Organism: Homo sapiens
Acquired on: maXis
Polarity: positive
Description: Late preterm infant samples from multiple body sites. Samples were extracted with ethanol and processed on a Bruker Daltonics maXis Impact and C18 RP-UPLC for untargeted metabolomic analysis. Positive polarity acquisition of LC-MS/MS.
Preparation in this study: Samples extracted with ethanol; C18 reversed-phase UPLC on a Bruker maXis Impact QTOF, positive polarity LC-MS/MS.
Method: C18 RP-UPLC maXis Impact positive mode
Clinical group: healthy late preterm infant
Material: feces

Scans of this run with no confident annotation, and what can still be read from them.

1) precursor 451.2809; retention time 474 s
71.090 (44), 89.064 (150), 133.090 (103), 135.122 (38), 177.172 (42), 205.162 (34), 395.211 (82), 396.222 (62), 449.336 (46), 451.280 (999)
Tentative composition C27H40NaO4+. This ion alone may not settle the call.

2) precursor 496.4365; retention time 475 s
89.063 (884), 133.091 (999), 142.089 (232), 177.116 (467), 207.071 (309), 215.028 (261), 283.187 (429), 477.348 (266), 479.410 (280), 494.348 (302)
Losses from the precursor: NH3 to 479.410. Low-mass fragments fit 142.089 C7H12NO2+.

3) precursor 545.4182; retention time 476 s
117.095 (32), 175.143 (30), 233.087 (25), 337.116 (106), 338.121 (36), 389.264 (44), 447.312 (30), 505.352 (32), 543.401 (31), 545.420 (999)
Tentative composition C32H58NaO5+. This ion alone may not settle the call.

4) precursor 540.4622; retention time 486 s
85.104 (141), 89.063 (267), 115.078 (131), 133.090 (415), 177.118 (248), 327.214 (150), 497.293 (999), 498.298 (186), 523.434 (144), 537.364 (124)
Tentative composition C32H62NO5+. A better scan would help confirm this. Some main peaks are unassigned, so the spectrum may be mixed.

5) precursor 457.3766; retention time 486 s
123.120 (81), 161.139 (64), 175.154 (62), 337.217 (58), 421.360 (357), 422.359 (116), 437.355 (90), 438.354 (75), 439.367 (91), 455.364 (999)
Losses from the precursor: 2 H2O to 421.360. Tentative formulas, best first: C24H49N4O4+, score 0.26.

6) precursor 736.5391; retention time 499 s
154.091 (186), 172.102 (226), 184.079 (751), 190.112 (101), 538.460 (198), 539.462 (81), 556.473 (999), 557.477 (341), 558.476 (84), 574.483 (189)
Losses from the precursor: C6H10O5 to 574.483, C6H12O6 to 556.473.

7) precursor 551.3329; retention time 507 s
337.109 (36), 340.332 (28), 449.263 (76), 451.277 (51), 477.257 (118, C29H34FN2O3+ (C4H10O lost)), 478.255 (34), 495.267 (42, C29H36FN2O4+ (C4H8 lost)), 549.315 (42), 549.425 (32), 551.331 (999, C33H44FN2O4+ precursor)
Tentative composition C33H44FN2O4+. A better scan would help confirm this. Estimated probability 0.73.
Ranked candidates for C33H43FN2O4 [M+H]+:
- Cc1nc2c(cc(C3CCC(C)(C)CC3)n2C)c(-c2cc(F)c3c(c2C)CCCO3)c1C(OC(C)(C)C)C(=O)O: 0.27
- something else: 0.73

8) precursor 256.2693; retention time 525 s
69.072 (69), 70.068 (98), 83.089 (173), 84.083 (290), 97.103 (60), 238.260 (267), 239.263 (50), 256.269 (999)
Losses from the precursor: H2O to 238.260.

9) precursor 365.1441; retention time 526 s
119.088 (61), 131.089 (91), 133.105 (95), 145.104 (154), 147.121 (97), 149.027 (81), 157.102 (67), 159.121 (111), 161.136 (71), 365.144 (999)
Tentative formulas, best first: C20H21N4OS+, score 0.26.

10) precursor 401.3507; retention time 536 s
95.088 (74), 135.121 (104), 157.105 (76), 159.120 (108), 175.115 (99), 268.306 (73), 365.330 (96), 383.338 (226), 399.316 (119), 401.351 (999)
Losses from the precursor: 2 H2O to 365.330.

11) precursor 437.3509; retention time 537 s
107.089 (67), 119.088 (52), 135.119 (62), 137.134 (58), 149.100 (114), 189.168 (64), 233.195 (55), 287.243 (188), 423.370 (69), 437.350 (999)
Low-mass fragments fit 137.134 C10H17+.

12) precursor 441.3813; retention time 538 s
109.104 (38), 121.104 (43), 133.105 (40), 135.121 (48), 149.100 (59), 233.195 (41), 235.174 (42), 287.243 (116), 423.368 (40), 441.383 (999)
Not annotated.

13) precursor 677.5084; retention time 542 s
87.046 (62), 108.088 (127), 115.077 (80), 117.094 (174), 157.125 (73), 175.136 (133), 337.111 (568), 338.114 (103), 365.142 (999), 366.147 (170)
Tentative composition C37H70N2NaO7+. A better scan would help confirm this.

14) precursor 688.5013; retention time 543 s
117.093 (999, C6H13O2+), 157.127 (415), 175.136 (914), 233.178 (460), 389.259 (788, C20H37O7+), 447.302 (726, C23H43O8+), 505.346 (760), 563.384 (715, C29H55O10+ (C8H15N lost)), 621.429 (389), 679.476 (391)
Tentative composition C37H70NO10+. This ion alone may not settle the call. Estimated probability 0.66.

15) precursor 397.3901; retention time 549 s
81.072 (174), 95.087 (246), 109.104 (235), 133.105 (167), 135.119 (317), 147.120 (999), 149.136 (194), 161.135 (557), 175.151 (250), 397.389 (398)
Low-mass fragments fit 135.119 C10H15+, 95.087 C7H11+.

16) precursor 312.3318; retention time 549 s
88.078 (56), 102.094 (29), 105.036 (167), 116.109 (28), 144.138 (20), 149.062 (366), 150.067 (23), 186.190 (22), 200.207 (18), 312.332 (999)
Low-mass fragments fit 102.094 C5H12NO+, 88.078 C4H10NO+.

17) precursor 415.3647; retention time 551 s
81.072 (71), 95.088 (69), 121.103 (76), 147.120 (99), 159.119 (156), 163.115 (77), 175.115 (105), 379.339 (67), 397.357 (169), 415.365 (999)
Losses from the precursor: H2O to 397.357. Low-mass fragments fit 121.103 C9H13+, 81.072 C6H9+.

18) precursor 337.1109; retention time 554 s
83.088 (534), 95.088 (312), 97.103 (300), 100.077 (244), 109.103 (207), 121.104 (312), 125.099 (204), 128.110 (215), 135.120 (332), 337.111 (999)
Low-mass fragments fit 109.103 C8H13+, 97.103 C7H13+, 95.088 C7H11+.

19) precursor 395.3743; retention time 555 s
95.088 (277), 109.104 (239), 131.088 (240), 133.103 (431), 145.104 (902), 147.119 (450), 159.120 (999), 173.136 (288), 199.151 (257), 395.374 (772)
Unknown.

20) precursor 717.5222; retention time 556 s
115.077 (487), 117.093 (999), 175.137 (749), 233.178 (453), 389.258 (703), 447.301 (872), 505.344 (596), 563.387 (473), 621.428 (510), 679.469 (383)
Low-mass fragments fit 117.093 C6H13O2+, 115.077 C6H11O2+.

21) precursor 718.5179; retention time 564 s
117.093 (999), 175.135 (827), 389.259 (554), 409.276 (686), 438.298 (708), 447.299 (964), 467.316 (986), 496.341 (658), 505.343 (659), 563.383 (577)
Tentative formulas, best first: C42H73NO6P+, score 0.09.

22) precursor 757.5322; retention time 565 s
117.094 (41), 175.136 (33), 184.076 (203, C12H10NO+), 389.257 (38), 447.300 (48), 505.343 (44), 563.385 (32), 621.431 (33), 679.468 (24), 757.533 (999, C42H75N2NaO6P+ precursor)
Tentative composition C42H75N2NaO6P+. This ion alone may not settle the call. Estimated probability 0.82.

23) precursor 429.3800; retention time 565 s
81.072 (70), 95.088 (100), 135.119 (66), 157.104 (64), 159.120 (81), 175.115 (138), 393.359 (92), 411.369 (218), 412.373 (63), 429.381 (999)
Losses from the precursor: H2O to 411.369, 2 H2O to 393.359. Low-mass fragments fit 95.088 C7H11+.

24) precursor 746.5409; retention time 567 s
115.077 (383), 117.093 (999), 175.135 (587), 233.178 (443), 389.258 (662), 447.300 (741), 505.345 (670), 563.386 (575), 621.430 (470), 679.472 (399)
Low-mass fragments fit 117.093 C6H13O2+. Tentative formulas, best first: C40H76NO11+, score 0.15.

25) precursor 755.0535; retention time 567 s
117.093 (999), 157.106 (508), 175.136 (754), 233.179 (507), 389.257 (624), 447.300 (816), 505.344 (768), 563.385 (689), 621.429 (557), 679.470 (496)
Low-mass fragments fit 117.093 C6H13O2+.

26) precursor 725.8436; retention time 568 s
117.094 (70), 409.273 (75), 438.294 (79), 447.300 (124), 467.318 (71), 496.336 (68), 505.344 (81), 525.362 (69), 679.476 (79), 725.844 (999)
Not annotated.

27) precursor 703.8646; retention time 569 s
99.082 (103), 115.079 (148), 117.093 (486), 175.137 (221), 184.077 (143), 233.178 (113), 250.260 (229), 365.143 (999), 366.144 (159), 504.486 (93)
Low-mass fragments fit 117.093 C6H13O2+.

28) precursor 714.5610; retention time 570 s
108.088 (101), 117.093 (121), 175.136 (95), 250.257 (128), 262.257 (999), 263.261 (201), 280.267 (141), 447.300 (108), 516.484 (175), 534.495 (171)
Ion formula C40H76NO9+; adduct and structure open. Some main peaks are unassigned, so the spectrum may be mixed.

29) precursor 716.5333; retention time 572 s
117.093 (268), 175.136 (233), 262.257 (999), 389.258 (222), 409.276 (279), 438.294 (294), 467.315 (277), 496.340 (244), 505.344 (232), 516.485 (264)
Low-mass fragments fit 117.093 C6H13O2+.

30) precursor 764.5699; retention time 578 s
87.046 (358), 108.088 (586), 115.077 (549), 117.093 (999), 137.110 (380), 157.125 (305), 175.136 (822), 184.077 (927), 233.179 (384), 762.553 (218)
Low-mass fragments fit 87.046 C4H7O2+.

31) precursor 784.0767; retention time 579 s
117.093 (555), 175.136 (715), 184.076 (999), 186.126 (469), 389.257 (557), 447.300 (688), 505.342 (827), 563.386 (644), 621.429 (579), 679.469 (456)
Low-mass fragments fit 117.093 C6H13O2+.

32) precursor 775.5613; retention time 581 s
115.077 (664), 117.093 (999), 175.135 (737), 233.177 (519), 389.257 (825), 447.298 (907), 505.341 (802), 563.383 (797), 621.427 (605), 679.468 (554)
Unknown.

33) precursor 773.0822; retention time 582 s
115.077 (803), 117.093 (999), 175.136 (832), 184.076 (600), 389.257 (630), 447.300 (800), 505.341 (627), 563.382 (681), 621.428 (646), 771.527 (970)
Unassigned.

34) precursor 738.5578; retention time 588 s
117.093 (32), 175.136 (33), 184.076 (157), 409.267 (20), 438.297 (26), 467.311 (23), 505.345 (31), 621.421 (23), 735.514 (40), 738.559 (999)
Low-mass fragments fit 117.093 C6H13O2+.
